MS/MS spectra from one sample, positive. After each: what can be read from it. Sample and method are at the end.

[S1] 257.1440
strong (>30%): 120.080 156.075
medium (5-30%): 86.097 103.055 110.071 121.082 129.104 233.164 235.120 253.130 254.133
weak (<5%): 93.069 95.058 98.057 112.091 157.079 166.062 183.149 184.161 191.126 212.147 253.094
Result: Fragments with one fitting formula: 120.080 C8H10N+, 86.097 C5H12N+. Often a marker: 120.080 (phenylalanine immonium); isomers are possible. No formula scored well. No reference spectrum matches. Elutes at 2.0 min.

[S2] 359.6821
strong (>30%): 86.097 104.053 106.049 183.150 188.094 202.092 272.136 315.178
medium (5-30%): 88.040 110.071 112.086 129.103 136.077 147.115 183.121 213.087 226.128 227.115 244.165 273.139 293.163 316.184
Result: Fragments with one fitting formula: 106.049 C3H8NO3+, 88.040 C3H6NO2+, 86.097 C5H12N+. Often a marker: 86.097 (leucine or isoleucine immonium); isomers are possible. No formula scored well. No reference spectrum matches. Elutes at 2.0 min.

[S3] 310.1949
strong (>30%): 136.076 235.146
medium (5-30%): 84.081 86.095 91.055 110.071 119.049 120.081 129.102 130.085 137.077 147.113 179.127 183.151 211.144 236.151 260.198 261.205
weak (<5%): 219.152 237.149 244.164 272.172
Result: Fragments with one fitting formula: 129.102 C6H13N2O+, 120.081 C8H10N+, 91.055 C7H7+, 86.095 C5H12N+, 84.081 C5H10N+. Often a marker: 84.081 (lysine or pipecolate immonium); isomers are possible. No formula scored well. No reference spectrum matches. Elutes at 2.0 min.

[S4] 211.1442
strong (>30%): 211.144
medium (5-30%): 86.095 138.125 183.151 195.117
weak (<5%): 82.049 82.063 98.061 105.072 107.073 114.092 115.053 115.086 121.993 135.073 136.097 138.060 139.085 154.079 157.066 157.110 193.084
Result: Tentative composition C11H19N2O2+. Elutes at 2.0 min.

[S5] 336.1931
strong (>30%): 86.096 [C5H12N+] 110.071 [C5H8N3+] 120.081 [C8H10N+] 223.108 [C11H15N2O3+] 233.166 [C14H21N2O+] 244.166
medium (5-30%): 84.081 [C5H10N+] 104.053 129.102 [C6H13N2O+] 130.086 [C6H12NO2+] 147.113 [C6H15N2O2+] 184.109 217.133 [C13H17N2O+] 226.129 240.127 [C15H16N2O+•] 245.131 245.166 261.160 [C15H21N2O2+ (loss of C2H5NO2)] 266.162 [C14H22N2O3+•] 274.154 [C15H20N3O2+ (loss of C2H6O2)] 298.156 312.153
Result: Ion C17H26N3O4+, likely [M+H]+ of C17H25N3O4; structure open. A better scan would help confirm this. Elutes at 2.0 min.
Structure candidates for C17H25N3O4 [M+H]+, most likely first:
- Leu-Phe-Gly, CC(C)CC(N)C(=O)NC(Cc1ccccc1)C(=O)NCC(=O)O, p=0.15
- Phe-Ile-Gly, CCC(C)C(NC(=O)C(N)Cc1ccccc1)C(=O)NCC(=O)O, p=0.12
- Phe-Leu-Gly, CC(C)CC(NC(=O)C(N)Cc1ccccc1)C(=O)NCC(=O)O, p=0.09
- Ile-Phe-Gly, CCC(C)C(N)C(=O)NC(Cc1ccccc1)C(=O)NCC(=O)O, p=0.04
- none of these, p=0.60

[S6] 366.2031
strong (>30%): 86.097 [C5H12N+] 120.081 [C8H10N+] 233.165 [C14H21N2O+]
medium (5-30%): 121.085 129.102 [C6H13N2O+] 219.136 234.168 261.160 [C15H21N2O2+]
weak (<5%): 103.054 110.071 136.077 201.123 [C9H17N2O3+] 217.129 220.139 331.199 348.193 364.219
Result: [M+H]+ of C18H27N3O5; a weak lead is Phe-Leu-Ser, CC(C)CC(NC(=O)C(N)Cc1ccccc1)C(=O)NC(CO)C(=O)O or something close to it. Class: Polypeptides. Elutes at 2.0 min.
Structure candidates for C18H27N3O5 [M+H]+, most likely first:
- Phe-Ile-Ser, CCC(C)C(NC(=O)C(N)Cc1ccccc1)C(=O)NC(CO)C(=O)O, p=0.17
- Phe-Leu-Ser, CC(C)CC(NC(=O)C(N)Cc1ccccc1)C(=O)NC(CO)C(=O)O, p=0.17
- Leu-Phe-Ser, CC(C)CC(N)C(=O)NC(Cc1ccccc1)C(=O)NC(CO)C(=O)O, p=0.03
- none of these, p=0.63

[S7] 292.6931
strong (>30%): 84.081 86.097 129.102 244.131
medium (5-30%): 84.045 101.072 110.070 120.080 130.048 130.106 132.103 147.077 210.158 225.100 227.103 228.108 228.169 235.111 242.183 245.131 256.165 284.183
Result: Fragments with one fitting formula: 86.097 C5H12N+, 84.081 C5H10N+, 84.045 C4H6NO+. Often a marker: 86.097 (leucine or isoleucine immonium), 84.081 (lysine or pipecolate immonium), 84.045 (glutamate or glutamine fragment); isomers are possible. No formula scored well. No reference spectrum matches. Elutes at 2.0 min.

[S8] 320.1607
strong (>30%): 127.086 [C6H11N2O+] 155.081 [C7H11N2O2+] 263.139 [C14H19N2O3+ (loss of C2H3NO)]
medium (5-30%): 84.080 [C5H10N+] 86.097 [C5H12N+] 104.051 110.071 [C5H8N3+] 112.087 [C5H10N3+] 120.079 128.089 132.077 [C4H10N3O2+] 136.075 [C8H10NO+] 156.083 166.086 [C9H12NO2+] 240.151 284.126 302.151 [C16H20N3O3+ (loss of H2O)] 303.135 [C16H19N2O4+ (loss of NH3)] 320.159 [precursor]
weak (<5%): 84.044 [C4H6NO+] 213.111 [C11H17O4+] 279.157
Result: Likely Gly-Pro-Phe, NCC(=O)N1CCCC1C(=O)NC(Cc1ccccc1)C(=O)O or a close isomer (C16H21N3O4, [M+H]+). Class: Polypeptides. Elutes at 2.0 min.
Structure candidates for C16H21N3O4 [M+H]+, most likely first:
- Gly-Pro-Phe, NCC(=O)N1CCCC1C(=O)NC(Cc1ccccc1)C(=O)O, p=0.70
- none of these, p=0.30

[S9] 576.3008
strong (>30%): 110.071 [C5H8N3+] 217.120 [C12H15N3O+•] 314.171 419.719 576.299 [precursor]
medium (5-30%): 120.080 [C8H10N+] 155.093 [C6H11N4O+] 207.124 [C10H15N4O+] 213.122 [C10H17N2O3+] 235.119 [C11H15N4O2+] 245.129 [C14H17N2O2+] 249.098 266.125 [C11H16N5O3+] 315.174 331.162 363.179 [C20H27O6+] 405.723 420.222 [C20H30N5O5+] 428.213 [C18H30N5O7+] 468.246 468.748 573.315
Result: Ion C28H42N5O8+, likely [M+H]+ of C28H41N5O8; structure open. A better scan would help confirm this. Elutes at 2.0 min.

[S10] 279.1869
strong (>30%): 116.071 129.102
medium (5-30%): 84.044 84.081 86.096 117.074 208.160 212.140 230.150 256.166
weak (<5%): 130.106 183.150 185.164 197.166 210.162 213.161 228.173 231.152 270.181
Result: Tentative composition C19H23N2+. A better scan would help confirm this. Some main peaks are unassigned, so the spectrum may be mixed. Elutes at 2.1 min.

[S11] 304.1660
strong (>30%): 132.081 [C9H10N+] 159.092 [C10H11N2+] 287.139 [C16H19N2O3+ (loss of NH3)]
medium (5-30%): 115.055 [C9H7+] 117.057 130.065 [C9H8N+] 142.064 [C10H8N+] 144.081 [C10H10N+] 146.060 [C9H8NO+] 160.094 170.060 [C11H8NO+] 188.071 [C11H10NO2+] 205.098 [C11H13N2O2+ (loss of C5H9NO)] 288.143 304.166 [precursor]
weak (<5%): 86.096 [C5H12N+] 118.064 133.085 143.070 206.100 258.160 259.143
Result: [M+H]+ of C16H21N3O3; a weak lead is tryptophylvaline, CC(C)C(NC(=O)C(N)Cc1c[nH]c2ccccc12)C(=O)O or something close to it. Class: Carboxylic acids and derivatives. Elutes at 2.1 min.
Structure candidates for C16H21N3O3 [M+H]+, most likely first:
- tryptophylvaline, CC(C)C(NC(=O)C(N)Cc1c[nH]c2ccccc12)C(=O)O, p=0.57
- Val-trp, CC(C)C(N)C(=O)NC(Cc1c[nH]c2ccccc12)C(=O)O, p=0.11
- none of these, p=0.32

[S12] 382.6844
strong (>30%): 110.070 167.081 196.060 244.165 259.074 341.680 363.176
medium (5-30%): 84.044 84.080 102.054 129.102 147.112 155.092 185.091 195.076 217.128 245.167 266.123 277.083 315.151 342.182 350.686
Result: Fragments with one fitting formula: 102.054 C4H8NO2+, 84.080 C5H10N+, 84.044 C4H6NO+. Often a marker: 84.044 (glutamate or glutamine fragment); isomers are possible. No formula scored well. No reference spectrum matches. Elutes at 2.1 min.

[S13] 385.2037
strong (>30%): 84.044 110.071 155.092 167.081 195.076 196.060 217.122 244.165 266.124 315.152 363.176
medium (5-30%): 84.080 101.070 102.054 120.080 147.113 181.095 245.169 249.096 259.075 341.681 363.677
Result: Fragments with one fitting formula: 102.054 C4H8NO2+, 101.070 C4H9N2O+, 84.080 C5H10N+. Often a marker: 84.080 (lysine or pipecolate immonium); isomers are possible. No formula scored well. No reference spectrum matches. Elutes at 2.1 min.

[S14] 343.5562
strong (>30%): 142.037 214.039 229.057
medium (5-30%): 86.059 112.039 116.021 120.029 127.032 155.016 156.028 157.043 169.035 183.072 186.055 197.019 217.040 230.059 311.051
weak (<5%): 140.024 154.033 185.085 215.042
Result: Fragments with one fitting formula: 112.039 C5H6NO2+, 86.059 C4H8NO+. No formula scored well. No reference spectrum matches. Elutes at 2.5 min.

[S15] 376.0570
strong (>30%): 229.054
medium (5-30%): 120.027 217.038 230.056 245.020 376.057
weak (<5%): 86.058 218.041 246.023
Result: No formula scored well. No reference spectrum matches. Elutes at 2.5 min.

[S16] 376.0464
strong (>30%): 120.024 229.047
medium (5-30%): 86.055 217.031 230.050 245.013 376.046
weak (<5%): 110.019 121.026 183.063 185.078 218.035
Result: No formula scored well. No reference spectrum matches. Elutes at 2.6 min.

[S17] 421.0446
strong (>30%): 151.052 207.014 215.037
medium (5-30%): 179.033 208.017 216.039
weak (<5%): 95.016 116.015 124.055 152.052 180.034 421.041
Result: Formula candidates: C22H11F2N2O3S+ 0.89. Top candidate: [M+H]+ of C22H10F2N2O3S. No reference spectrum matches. Elutes at 2.9 min.

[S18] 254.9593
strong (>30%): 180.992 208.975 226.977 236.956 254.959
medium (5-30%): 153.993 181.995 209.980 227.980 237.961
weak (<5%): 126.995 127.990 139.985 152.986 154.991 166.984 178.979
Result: Likely inorganic or metal-containing ion. Elutes at 3.1 min.

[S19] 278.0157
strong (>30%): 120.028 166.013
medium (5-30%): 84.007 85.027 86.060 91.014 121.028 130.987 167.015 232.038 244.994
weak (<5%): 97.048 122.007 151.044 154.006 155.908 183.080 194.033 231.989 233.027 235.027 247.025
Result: Fragments with one fitting formula: 86.060 C4H8NO+, 84.007 C3H2NO2+. Formula candidates: C9H12NO5S2+ 0.46. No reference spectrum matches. Elutes at 3.4 min.

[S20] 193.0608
strong (>30%): 82.029 [C4H4NO+] 83.036
medium (5-30%): 84.044 [C4H6NO+] 94.995 103.999 110.045 122.015 124.014 137.963 138.070 141.954 146.954 152.013 155.965 161.015 164.032
weak (<5%): 121.031 129.953 134.885 134.980 146.031 170.020
Result: Tentative composition C9H9N2O3+. Elutes at 3.5 min.
Structure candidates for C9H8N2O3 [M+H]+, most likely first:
- pyrrol-1-yl 1H-pyrrol-2-yl carbonate, O=C(Oc1ccc[nH]1)On1cccc1, p=0.05
- bis(2-hydroxypyrrol-2-yl)methanone, O=C(C1(O)C=CC=N1)C1(O)C=CC=N1, p=0.04
- bis(1H-pyrrol-2-yl) carbonate, O=C(Oc1ccc[nH]1)Oc1ccc[nH]1, p=0.04
- none of these, p=0.87

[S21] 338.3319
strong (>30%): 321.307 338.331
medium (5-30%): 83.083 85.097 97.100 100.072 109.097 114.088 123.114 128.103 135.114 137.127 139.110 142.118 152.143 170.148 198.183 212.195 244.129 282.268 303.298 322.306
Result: Mass differences fit C4H8 to 282.268. No formula scored well. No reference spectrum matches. Elutes at 7.8 min.

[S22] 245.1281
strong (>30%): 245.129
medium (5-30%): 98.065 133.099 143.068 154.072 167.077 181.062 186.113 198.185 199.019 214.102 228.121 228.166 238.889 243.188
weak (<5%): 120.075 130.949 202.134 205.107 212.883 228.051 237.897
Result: Ion C14H17N2O2+, likely [M+H]+ of C14H16N2O2; structure open. Elutes at 8.1 min.

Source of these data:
Acquired on: maXis
Study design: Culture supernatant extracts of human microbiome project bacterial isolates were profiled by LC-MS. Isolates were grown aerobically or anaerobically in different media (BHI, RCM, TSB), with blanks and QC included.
Run type: blank
Method: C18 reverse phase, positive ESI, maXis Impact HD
Data set: HMP cultures full set
